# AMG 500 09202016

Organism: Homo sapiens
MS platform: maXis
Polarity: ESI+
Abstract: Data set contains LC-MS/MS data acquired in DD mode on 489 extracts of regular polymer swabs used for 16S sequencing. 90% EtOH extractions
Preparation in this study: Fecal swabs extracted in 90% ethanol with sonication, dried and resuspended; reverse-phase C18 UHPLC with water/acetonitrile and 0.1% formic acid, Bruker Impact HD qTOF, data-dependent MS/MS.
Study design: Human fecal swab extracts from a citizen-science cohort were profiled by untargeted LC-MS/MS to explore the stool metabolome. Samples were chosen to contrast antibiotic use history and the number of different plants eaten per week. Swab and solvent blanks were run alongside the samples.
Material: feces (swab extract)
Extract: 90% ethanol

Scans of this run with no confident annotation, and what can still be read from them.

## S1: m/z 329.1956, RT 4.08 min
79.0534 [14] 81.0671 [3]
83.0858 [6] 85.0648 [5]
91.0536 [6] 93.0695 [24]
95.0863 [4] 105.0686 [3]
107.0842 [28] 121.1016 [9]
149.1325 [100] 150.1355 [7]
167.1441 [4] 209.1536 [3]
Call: Likely formula C17H28O6 ([M+H]+, ion C17H29O6+). Likely class: Carboxylic acids and derivatives. Estimated probability 0.87.
Annotated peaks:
  79.0534: C6H7+
  83.0858: C6H11+
  85.0648: C5H9O+
  91.0536: C7H7+
  93.0695: C7H9+
  107.0842: C8H11+
  121.1016: C9H13+
  149.1325: C11H17+

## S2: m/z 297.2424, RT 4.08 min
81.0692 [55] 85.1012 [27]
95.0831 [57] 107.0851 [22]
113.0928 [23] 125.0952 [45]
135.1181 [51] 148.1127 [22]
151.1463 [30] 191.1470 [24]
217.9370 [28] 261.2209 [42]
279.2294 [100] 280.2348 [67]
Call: Composition C18H33O3+; not identified further. Much of the strong signal is not assigned to this ion.

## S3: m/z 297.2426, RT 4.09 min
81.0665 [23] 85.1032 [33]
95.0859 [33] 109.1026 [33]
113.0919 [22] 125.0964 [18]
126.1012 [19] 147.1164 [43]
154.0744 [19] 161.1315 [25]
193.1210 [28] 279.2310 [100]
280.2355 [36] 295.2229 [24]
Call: Composition C18H33O3+; not identified further. Much of the strong signal is not assigned to this ion.

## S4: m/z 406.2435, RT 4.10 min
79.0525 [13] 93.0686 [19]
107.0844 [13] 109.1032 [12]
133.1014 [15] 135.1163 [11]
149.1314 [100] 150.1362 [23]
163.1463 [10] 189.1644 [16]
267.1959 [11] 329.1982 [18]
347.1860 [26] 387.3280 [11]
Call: Tentative composition C19H36NO8+.

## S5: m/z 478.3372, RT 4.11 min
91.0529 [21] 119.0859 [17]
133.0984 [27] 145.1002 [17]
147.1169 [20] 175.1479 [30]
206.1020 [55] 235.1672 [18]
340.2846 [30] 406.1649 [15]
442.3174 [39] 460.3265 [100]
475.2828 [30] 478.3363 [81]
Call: Tentative composition C24H48NO8+. Estimated probability 0.83.
Annotated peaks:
  91.0529: C7H7+
  119.0859: C9H11+
  145.1002: C11H13+
  147.1169: C11H15+
  175.1479: C13H19+
  206.1020: C8H16NO5+
  235.1672: C15H23O2+
  340.2846: C20H38NO3+
  460.3265: C24H46NO7+
Ranked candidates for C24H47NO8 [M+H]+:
  CCCCCCCCCCCCCC=CC(O)C(N)(CO)C1(O)OC(CO)C(O)C(O)C1O (8%)
  CCCCCCCCCCCCCC=CC(O)C(N)C(O)C1(O)OC(CO)C(O)C(O)C1O (6%)
  something else (86%)

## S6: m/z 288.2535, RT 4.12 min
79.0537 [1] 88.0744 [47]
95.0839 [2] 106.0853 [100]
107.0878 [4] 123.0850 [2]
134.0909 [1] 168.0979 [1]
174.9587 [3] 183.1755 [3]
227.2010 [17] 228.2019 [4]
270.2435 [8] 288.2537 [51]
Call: Likely formula C16H33NO3 ([M+H]+, ion C16H34NO3+). This scan alone may not settle the call. Estimated probability 0.92.
Annotated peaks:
  88.0744: C4H10NO+
  106.0853: C4H12NO2+
  288.2537: C16H34NO3+ precursor

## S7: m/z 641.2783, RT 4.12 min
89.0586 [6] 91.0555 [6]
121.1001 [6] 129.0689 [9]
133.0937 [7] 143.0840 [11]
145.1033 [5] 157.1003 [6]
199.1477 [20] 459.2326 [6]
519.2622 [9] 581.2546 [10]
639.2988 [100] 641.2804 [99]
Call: Neutral losses: C2H4O2 to 581.2546. Small ions: 157.1003 C12H13+, 129.0689 C10H9+, 121.1001 C9H13+, 89.0586 C4H9O2+. No confident formula. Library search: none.

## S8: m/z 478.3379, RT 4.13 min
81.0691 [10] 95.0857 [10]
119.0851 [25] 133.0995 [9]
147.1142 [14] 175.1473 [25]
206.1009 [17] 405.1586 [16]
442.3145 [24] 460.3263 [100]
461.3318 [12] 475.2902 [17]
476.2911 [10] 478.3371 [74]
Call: Tentative composition C24H48NO8+. Estimated probability 0.82.
Annotated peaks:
  81.0691: C6H9+
  95.0857: C7H11+
  119.0851: C9H11+
  175.1473: C13H19+
  206.1009: C8H16NO5+
  442.3145: C24H44NO6+
  460.3263: C24H46NO7+
  478.3371: C24H48NO8+ precursor

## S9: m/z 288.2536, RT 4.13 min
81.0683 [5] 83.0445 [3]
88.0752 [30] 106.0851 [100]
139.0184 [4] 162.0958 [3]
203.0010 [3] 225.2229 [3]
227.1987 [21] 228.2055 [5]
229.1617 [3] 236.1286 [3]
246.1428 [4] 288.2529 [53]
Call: Likely formula C16H33NO3 ([M+H]+, ion C16H34NO3+). Likely class: Carboxylic acids and derivatives. This scan alone may not settle the call. Estimated probability 0.90.
Annotated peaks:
  88.0752: C4H10NO+
  106.0851: C4H12NO2+
  227.1987: C14H27O2+
  288.2529: C16H34NO3+ precursor

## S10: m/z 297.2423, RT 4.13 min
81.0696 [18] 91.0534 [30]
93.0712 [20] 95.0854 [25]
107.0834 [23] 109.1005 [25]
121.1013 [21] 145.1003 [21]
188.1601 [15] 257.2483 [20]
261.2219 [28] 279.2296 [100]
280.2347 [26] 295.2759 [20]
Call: Composition C18H33O3+; not identified further.

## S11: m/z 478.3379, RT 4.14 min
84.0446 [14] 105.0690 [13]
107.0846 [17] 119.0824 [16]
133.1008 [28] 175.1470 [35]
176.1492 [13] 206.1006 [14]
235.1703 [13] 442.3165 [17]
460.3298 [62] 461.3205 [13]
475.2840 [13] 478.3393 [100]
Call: Neutral losses: 2 H2O to 442.3165. Small ions: 133.1008 C10H13+, 107.0846 C8H11+, 105.0690 C8H9+, 84.0446 C4H6NO+. Often a marker: 84.0446 (glutamate or glutamine fragment); isomers are possible. No confident formula. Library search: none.

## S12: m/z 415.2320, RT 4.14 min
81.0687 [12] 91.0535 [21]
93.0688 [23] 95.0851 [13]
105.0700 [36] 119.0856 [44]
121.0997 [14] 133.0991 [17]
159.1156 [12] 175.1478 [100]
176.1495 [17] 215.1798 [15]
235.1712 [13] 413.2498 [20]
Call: Likely formula C21H34O8 ([M+H]+, ion C21H35O8+). Estimated probability 0.85.
Annotated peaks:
  81.0687: C6H9+
  91.0535: C7H7+
  93.0688: C7H9+
  95.0851: C7H11+
  105.0700: C8H9+
  119.0856: C9H11+
  121.0997: C9H13+
  159.1156: C12H15+
  175.1478: C13H19+
Ranked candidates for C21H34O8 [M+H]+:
  CC(=O)OC(C)C=CC1=C(C)CC(OC2OC(CO)C(O)C(O)C2O)CC1(C)C (in silico) (11%)
  something else (89%)

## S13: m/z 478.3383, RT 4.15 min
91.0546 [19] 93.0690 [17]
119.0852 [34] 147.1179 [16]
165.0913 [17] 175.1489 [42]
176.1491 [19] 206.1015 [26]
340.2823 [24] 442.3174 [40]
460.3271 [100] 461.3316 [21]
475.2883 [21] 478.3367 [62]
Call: Tentative composition C24H48NO8+. This scan alone may not settle the call.

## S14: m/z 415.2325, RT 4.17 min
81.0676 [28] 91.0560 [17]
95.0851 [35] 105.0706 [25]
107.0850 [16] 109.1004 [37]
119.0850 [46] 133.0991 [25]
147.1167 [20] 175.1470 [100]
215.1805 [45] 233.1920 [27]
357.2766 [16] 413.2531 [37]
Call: Tentative composition C21H35O8+. This scan alone may not settle the call.

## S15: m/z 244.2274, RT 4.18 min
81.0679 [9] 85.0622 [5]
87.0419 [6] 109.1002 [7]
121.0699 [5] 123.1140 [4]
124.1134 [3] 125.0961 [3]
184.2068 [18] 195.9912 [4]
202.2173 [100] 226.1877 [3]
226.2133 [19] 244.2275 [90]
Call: Neutral losses: C2H2O to 202.2173, C2H4O2 to 184.2068. No confident formula. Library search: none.
